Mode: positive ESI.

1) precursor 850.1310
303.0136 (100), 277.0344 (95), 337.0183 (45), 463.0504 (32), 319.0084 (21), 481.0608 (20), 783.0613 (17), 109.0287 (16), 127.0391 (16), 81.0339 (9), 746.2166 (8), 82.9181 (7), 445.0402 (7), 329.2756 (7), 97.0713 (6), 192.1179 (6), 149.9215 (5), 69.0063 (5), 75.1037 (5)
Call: Fragments: 481.0608 C20H17O14+, 463.0504 C20H15O13+, 337.0183 C14H9O10+, 277.0344 C13H9O7+, 127.0391 C6H7O3+, 109.0287 C6H5O2+. Tentative composition C35H32NO24+. Likely class: Tannins. Confidence 0.73. Observed at 2.0 min.

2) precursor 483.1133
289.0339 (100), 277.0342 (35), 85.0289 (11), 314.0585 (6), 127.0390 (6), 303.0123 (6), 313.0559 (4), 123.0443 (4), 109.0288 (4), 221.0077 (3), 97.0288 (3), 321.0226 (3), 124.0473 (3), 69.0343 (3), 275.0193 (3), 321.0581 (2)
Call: Ion C21H23O13+, likely [M+H]+ of C21H22O13; structure open. This scan alone may not settle the call. Confidence 0.92. Observed at 1.9 min.

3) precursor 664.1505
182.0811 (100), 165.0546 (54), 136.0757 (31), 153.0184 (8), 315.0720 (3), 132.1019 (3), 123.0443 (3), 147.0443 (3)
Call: Tentative formulas, best first: C29H30NO17+ (score 0.90, explains 100%). The first would be C29H26O17 as [M+NH4]+. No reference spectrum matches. Observed at 1.9 min.

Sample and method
Organism: Rosa carolina
Mass spectrometer: Orbitrap Fusion
Study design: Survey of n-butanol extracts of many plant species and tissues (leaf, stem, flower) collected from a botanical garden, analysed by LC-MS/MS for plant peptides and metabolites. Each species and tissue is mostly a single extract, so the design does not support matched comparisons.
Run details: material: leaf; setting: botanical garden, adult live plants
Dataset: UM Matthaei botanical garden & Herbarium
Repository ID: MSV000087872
